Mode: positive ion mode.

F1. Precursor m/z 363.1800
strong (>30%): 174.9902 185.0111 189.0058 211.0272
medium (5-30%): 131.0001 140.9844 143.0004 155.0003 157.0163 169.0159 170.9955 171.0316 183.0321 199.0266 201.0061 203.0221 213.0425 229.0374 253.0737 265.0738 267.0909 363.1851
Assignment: Reads as metal adduct ion. Confidence 0.86. tR 8.3 min.

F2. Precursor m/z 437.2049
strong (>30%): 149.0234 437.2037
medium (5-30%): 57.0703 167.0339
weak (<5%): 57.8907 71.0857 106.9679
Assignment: Fragments with one fitting formula: 71.0857 C5H11+, 57.0703 C4H9+. tR 8.5 min.

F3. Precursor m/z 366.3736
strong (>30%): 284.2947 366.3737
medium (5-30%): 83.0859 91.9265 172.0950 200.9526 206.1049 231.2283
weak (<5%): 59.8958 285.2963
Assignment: Tentative composition C24H48NO+. Confidence 0.77. tR 8.7 min.
Ranked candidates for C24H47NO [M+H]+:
  N-cyclohexyloctadecanamide, CCCCCCCCCCCCCCCCCC(=O)NC1CCCCC1, p=0.16
  N-cyclohexyl-7-ethyl-2-pentylundecanamide, CCCCCC(CCCCC(CC)CCCC)C(=O)NC1CCCCC1, p=0.06
  other, p=0.78
Fragment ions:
  83.0859 C6H11+
  284.2947 C18H38NO+ loss of C6H10
  366.3737 precursor

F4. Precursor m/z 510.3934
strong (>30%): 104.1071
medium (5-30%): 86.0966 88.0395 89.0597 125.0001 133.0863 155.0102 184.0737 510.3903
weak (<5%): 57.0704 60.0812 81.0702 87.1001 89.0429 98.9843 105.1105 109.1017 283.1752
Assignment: C26H57NO6P+; most likely C26H56NO6P as [M+H]+. No structure assigned. Confidence 0.87. tR 7.9 min.
Fragment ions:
  86.0966 C5H12N+
  88.0395 C3H6NO2+
  104.1071 C5H14NO+
  125.0001 C2H6O4P+
  155.0102 C3H8O5P+
  184.0737 C5H15NO4P+
  510.3903 precursor

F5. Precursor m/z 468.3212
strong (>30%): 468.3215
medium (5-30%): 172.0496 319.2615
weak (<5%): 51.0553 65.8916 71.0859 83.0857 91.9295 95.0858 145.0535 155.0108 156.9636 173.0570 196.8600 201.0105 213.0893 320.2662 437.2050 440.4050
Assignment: Fragments with one fitting formula: 95.0858 C7H11+, 83.0857 C6H11+, 71.0859 C5H11+. tR 8.4 min.

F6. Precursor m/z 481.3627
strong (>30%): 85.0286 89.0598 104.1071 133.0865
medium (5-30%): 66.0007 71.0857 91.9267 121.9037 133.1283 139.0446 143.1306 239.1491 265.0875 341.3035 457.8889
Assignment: Fragments with one fitting formula: 133.0865 C6H13O3+, 104.1071 C5H14NO+, 89.0598 C4H9O2+, 85.0286 C4H5O2+, 71.0857 C5H11+. tR 8.1 min.

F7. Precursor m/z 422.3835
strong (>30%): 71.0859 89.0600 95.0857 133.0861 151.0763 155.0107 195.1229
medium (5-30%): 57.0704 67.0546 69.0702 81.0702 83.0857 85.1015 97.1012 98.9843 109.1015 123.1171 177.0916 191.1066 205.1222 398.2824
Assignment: Fragments with one fitting formula: 133.0861 C6H13O3+, 123.1171 C9H15+, 109.1015 C8H13+, 97.1012 C7H13+, 95.0857 C7H11+, 89.0600 C4H9O2+, 85.1015 C6H13+, 83.0857 C6H11+, 81.0702 C6H9+, 71.0859 C5H11+, 69.0702 C5H9+, 67.0546 C5H7+, 57.0704 C4H9+. tR 7.9 min.

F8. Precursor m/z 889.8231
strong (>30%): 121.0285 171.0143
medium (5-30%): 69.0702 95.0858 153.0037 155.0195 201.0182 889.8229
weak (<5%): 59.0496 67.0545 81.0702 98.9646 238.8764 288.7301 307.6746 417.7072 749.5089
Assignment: Fragments with one fitting formula: 95.0858 C7H11+, 69.0702 C5H9+. tR 8.5 min.

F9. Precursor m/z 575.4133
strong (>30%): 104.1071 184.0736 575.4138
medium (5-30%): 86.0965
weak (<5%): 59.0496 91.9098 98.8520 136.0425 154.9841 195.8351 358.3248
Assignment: Fragments with one fitting formula: 104.1071 C5H14NO+, 86.0965 C5H12N+. tR 7.9 min.

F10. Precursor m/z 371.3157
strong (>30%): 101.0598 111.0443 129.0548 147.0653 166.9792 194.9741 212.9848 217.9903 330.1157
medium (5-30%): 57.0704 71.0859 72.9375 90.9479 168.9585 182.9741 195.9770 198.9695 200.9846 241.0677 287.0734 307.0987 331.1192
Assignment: Ion formula C22H43O4+; adduct and structure open. Some main peaks are unassigned, so the spectrum may be mixed. tR 9.0 min.

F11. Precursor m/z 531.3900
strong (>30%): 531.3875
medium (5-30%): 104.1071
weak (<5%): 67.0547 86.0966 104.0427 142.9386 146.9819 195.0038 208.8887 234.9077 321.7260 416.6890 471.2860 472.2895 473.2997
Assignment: Fragments with one fitting formula: 104.1071 C5H14NO+, 86.0966 C5H12N+. tR 7.9 min.

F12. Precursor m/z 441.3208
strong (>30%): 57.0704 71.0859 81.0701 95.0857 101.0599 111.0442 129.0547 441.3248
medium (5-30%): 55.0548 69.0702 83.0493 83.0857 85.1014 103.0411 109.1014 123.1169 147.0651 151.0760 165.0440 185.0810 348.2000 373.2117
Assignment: Ranked ion formulas (unconfirmed): C25H45O6+ (92% of fragment height). The first would be C25H44O6 as [M+H]+. If C25H45O6+: fragment formulas: 185.0810 C9H13O4+, 151.0760 C9H11O2+, 147.0651 C6H11O4+, 129.0547 C6H9O3+, 123.1169 C9H15+, 111.0442 C6H7O2+, 109.1014 C8H13+, 101.0599 C5H9O2+, 95.0857 C7H11+, 85.1014 C6H13+, 83.0857 C6H11+, 83.0493 C5H7O+, 81.0701 C6H9+, 71.0859 C5H11+, 69.0702 C5H9+, 57.0704 C4H9+, 55.0548 C4H7+. tR 8.2 min.

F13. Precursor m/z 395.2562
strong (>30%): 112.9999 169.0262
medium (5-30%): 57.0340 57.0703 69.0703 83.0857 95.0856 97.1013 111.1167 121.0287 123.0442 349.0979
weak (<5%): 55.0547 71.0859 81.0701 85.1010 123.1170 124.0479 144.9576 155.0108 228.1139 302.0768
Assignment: Ranked ion formulas (unconfirmed): C19H40O6P+ (90% of fragment height). Fragments with one fitting formula: 123.0442 C7H7O2+, 111.1167 C8H15+, 97.1013 C7H13+, 95.0856 C7H11+, 83.0857 C6H11+, 69.0703 C5H9+, 57.0703 C4H9+, 57.0340 C3H5O+. tR 8.0 min.

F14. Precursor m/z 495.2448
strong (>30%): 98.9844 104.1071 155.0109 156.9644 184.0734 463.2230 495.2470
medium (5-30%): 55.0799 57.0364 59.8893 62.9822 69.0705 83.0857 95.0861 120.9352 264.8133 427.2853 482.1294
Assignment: Fragments with one fitting formula: 104.1071 C5H14NO+, 95.0861 C7H11+, 83.0857 C6H11+, 69.0705 C5H9+. tR 8.5 min.

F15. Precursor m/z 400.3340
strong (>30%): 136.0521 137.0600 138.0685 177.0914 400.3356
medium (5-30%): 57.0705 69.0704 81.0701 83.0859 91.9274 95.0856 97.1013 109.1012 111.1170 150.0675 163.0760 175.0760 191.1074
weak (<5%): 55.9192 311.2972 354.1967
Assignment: Fragments with one fitting formula: 137.0600 C8H9O2+, 111.1170 C8H15+, 109.1012 C8H13+, 97.1013 C7H13+, 95.0856 C7H11+, 83.0859 C6H11+, 81.0701 C6H9+, 69.0704 C5H9+. tR 8.4 min.

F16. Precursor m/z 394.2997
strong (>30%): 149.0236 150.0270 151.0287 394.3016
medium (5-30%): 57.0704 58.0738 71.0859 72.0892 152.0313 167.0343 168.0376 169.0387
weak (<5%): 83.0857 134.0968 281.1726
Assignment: Fragments with one fitting formula: 71.0859 C5H11+, 57.0704 C4H9+. tR 9.0 min.

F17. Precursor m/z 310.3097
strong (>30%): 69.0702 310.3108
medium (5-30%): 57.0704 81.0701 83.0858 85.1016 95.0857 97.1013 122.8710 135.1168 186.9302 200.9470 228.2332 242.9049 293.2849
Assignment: Tentative composition C20H40NO+. Confidence 0.56. tR 8.9 min.
Fragment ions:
  57.0704 C4H9+
  69.0702 C5H9+
  81.0701 C6H9+
  83.0858 C6H11+
  85.1016 C6H13+
  95.0857 C7H11+
  97.1013 C7H13+
  135.1168 C10H15+
  228.2332 C14H30NO+ loss of C6H10
  293.2849 C20H37O+ loss of NH3
  310.3108 precursor

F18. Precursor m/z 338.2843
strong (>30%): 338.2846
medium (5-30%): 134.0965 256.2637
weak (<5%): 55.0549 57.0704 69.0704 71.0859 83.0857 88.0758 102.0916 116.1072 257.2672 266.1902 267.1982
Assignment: Fragments with one fitting formula: 134.0965 C9H12N+, 88.0758 C4H10NO+, 83.0857 C6H11+. tR 9.0 min.

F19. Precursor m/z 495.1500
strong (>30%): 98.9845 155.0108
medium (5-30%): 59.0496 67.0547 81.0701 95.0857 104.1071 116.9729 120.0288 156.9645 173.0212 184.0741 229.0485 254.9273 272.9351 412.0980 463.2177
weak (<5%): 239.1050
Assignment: Fragments with one fitting formula: 104.1071 C5H14NO+, 95.0857 C7H11+, 81.0701 C6H9+, 67.0547 C5H7+, 59.0496 C3H7O+. tR 8.4 min.

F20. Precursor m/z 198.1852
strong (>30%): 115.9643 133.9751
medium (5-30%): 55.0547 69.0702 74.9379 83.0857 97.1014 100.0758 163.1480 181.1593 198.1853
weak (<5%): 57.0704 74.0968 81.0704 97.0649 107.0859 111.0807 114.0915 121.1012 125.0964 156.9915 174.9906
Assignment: Ion formula C12H24NO+; adduct and structure open. Some main peaks are unassigned, so the spectrum may be mixed. tR 8.5 min.

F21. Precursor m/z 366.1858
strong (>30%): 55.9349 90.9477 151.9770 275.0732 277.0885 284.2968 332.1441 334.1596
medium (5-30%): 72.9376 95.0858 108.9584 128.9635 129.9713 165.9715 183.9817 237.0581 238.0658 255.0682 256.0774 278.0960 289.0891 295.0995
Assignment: Mass differences fit CH4O to 334.1596. Fragments with one fitting formula: 95.0858 C7H11+. tR 8.2 min.

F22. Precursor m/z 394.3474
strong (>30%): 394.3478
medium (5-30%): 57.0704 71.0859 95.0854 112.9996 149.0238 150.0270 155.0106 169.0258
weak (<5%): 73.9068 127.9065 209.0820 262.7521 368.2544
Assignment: Fragments with one fitting formula: 95.0854 C7H11+, 71.0859 C5H11+, 57.0704 C4H9+. tR 8.7 min.

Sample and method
Organism: Mus musculus
MS platform: Q Exactive
Method: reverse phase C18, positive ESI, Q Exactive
Material: caecum
Extract: methanol-water (1:1)
Dataset: ABX 3D Mouse Plates 1-16
Keywords: 3DMouse
